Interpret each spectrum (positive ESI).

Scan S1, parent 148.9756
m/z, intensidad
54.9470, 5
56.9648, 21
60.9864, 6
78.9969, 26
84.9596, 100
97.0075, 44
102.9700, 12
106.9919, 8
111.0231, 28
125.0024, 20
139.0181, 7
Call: Mass differences fit CH2O2 + H2O to 84.9596. No confident formula. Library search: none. The spectrum may be mixed. Elutes at 26 s. Collision energy 60.

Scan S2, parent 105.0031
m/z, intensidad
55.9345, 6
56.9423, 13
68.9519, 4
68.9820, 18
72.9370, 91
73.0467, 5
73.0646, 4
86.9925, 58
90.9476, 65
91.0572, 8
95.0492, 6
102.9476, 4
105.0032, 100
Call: Likely inorganic or metal-containing ion. Confidence 0.80. The spectrum may be mixed. Elutes at 26 s. Collision energy 60.

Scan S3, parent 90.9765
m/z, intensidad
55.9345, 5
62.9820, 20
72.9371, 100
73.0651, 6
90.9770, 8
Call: Likely inorganic or metal-containing ion. Confidence 0.80. Elutes at 26 s. Collision energy 60.

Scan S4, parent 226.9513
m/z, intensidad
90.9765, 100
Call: Probably not a sample metabolite as such: salt cluster ion, C3H3O6Na4+. Confidence 0.97. Elutes at 26 s. Collision energy 60.

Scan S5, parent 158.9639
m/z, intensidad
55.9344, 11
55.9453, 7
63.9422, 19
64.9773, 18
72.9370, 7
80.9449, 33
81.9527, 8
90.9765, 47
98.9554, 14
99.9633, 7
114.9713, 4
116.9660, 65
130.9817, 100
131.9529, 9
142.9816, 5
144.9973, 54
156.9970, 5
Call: Likely inorganic or metal-containing ion. Confidence 0.80. Elutes at 27 s. Collision energy 60.

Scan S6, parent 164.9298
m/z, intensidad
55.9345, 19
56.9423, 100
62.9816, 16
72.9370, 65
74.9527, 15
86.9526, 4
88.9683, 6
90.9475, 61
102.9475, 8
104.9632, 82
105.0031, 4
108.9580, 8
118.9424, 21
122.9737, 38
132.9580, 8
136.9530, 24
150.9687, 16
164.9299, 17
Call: Likely inorganic or metal-containing ion. Confidence 0.80. The spectrum may be mixed. Elutes at 27 s. Collision energy 60.

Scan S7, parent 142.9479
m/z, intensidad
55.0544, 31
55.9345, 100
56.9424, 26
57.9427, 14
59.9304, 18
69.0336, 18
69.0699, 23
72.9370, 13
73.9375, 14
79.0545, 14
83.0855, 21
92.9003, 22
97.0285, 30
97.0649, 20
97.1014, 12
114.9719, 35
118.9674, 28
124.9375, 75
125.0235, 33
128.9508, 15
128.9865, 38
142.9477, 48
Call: Mass differences fit H2O to 124.9375. No confident formula. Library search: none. Elutes at 27 s. Collision energy 60.

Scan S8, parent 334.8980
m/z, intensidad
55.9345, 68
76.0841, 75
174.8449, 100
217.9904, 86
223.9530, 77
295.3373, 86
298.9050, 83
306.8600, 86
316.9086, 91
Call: Likely inorganic or metal-containing ion. Confidence 0.65. Elutes at 28 s. Collision energy 60.

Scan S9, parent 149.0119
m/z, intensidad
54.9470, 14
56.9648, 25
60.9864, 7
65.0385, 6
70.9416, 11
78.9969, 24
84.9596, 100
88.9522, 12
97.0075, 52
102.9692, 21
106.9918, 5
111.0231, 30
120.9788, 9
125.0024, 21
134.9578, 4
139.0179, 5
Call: Probably not a sample metabolite as such: calcium adduct ion, CaC3H9O4+. Confidence 0.54. The spectrum may be mixed. Elutes at 32 s. Collision energy 60.

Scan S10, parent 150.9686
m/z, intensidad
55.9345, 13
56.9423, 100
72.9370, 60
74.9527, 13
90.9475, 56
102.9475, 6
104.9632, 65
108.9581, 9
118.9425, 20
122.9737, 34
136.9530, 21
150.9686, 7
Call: Likely inorganic or metal-containing ion. Confidence 0.80. Elutes at 36 s. Collision energy 60.

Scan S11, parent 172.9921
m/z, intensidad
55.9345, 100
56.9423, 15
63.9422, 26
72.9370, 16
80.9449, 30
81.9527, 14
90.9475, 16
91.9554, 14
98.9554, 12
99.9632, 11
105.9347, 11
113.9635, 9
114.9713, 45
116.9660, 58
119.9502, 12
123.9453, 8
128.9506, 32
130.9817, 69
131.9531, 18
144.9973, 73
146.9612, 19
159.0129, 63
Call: Likely inorganic or metal-containing ion. Confidence 0.80. The spectrum may be mixed. Elutes at 47 s. Collision energy 60.

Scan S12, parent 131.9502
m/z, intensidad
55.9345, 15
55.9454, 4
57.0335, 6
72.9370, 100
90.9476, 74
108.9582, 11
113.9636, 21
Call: Likely inorganic or metal-containing ion. Confidence 0.80. The spectrum may be mixed. Elutes at 48 s. Collision energy 60.

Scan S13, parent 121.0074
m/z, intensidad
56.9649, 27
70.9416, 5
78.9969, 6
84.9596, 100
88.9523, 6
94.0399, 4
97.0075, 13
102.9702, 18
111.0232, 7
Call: Probably not a sample metabolite as such: calcium adduct ion, CaC4H5N2+. Confidence 0.91. The spectrum may be mixed. Elutes at 48 s. Collision energy 60.

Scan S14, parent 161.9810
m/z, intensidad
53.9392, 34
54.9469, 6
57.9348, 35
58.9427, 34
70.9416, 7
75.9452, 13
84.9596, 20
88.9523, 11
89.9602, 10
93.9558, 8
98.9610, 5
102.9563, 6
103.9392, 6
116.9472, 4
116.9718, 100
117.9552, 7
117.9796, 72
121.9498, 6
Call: Likely inorganic or metal-containing ion. Confidence 0.80. Elutes at 50 s. Collision energy 60.

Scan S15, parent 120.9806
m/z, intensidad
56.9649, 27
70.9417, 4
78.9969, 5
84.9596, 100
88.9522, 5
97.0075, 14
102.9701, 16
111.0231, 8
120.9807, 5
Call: Probably not a sample metabolite as such: calcium adduct ion, CaCH5O4+. Confidence 0.56. The spectrum may be mixed. Elutes at 51 s. Collision energy 60.

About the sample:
MS platform: Thermo Q Exactive Orbitrap
This injection: method: positive mode; material: cytokinins mix; run type: standard; chromatography: Reversed phase; ACQUITY UPLC BEH C18 (100 x 2.1mm,1.7um)
Study: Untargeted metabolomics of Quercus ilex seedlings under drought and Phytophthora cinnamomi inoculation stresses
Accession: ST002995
